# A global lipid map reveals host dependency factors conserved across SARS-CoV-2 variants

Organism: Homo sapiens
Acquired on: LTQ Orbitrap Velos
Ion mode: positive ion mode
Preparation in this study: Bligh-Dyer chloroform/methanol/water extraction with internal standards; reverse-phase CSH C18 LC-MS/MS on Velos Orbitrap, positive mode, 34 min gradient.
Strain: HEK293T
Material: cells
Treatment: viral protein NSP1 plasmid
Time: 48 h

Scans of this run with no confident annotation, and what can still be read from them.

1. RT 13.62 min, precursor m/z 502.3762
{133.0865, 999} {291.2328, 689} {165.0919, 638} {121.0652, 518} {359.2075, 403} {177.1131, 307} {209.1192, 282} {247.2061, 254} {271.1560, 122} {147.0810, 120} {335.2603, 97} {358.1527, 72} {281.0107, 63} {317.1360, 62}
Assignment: Tentatively CCCCCCCCCc1ccc(OCCOCCOCCOCCOCCOCCO)cc1 or a related isomer (C27H48O7, [M+NH4]+). Confidence 0.51.
Candidates for C27H48O7 [M+NH4]+, with the chance of each: CCCCCCCCCc1ccc(OCCOCCOCCOCCOCCOCCO)cc1 (0.37); CCCCCCC(C)(C)c1ccc(OCCOCCOCCOCCOCCOCCO)cc1 (0.29); CCC(C)CCC(CC)c1ccc(OCCOCCOCCOCCOCCOCCO)cc1 (0.04); something else (0.30)
Peak formulas, by exact mass: 359.2075 C18H31O7+ (C9H21N lost); 271.1560 C14H23O5+; 247.2061 C17H27O+; 165.0919 C10H13O2+; 147.0810 C10H11O+; 121.0652 C8H9O+

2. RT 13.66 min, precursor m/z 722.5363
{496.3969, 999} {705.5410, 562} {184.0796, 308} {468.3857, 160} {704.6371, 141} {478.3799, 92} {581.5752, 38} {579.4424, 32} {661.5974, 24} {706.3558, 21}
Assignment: Best ion formula, uncertain: C38H77NO9P+. This scan alone may not settle the call.

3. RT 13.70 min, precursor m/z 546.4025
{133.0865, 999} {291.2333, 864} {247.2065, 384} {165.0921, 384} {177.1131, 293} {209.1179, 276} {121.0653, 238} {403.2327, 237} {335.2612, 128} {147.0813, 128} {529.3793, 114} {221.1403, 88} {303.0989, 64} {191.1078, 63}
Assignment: Tentatively CCCCCCCCCc1ccc(OCCOCCOCCOCCOCCOCCOCCO)cc1 or a related isomer (C29H52O8, [M+NH4]+). Confidence 0.51.
Candidates for C29H52O8 [M+NH4]+, with the chance of each: CCCCCCCCCc1ccc(OCCOCCOCCOCCOCCOCCOCCO)cc1 (0.21); CCCCCCC(C)(C)c1ccc(OCCOCCOCCOCCOCCOCCOCCO)cc1 (0.17); something else (0.62)
Peak formulas, by exact mass: 291.2333 C19H31O2+; 247.2065 C17H27O+; 209.1179 C12H17O3+; 191.1078 C12H15O2+; 165.0921 C10H13O2+; 147.0813 C10H11O+; 121.0653 C8H9O+

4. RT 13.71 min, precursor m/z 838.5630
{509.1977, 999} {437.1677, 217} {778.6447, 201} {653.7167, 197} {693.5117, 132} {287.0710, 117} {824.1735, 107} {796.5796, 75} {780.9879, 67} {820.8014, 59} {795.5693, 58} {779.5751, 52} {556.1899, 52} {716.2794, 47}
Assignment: Best ion formula, uncertain: C46H81NO10P+. Some main peaks are unassigned, so the spectrum may be mixed.

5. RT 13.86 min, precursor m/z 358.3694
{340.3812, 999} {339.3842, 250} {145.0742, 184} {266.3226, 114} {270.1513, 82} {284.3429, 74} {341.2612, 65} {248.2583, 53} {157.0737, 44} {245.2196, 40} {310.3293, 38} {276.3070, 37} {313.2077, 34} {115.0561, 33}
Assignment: Best ion formula, uncertain: C22H48NO2+. Some main peaks are unassigned, so the spectrum may be mixed.

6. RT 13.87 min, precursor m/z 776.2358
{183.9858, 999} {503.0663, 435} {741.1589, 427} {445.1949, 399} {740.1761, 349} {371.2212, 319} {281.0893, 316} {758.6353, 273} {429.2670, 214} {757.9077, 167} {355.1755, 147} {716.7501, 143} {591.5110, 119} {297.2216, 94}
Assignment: Reads as siloxane background ion. This scan alone may not settle the call. Confidence 0.93.

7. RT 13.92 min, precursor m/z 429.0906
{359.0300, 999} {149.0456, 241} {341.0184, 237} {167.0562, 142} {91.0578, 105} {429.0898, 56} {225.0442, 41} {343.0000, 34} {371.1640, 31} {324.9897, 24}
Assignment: Reads as siloxane background ion. Confidence 0.95.

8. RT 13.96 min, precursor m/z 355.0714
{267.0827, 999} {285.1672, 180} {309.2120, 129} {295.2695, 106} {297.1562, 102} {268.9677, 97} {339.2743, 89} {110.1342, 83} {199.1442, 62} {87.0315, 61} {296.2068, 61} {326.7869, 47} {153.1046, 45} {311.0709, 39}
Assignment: Reads as siloxane background ion. This scan alone may not settle the call. Confidence 0.93.
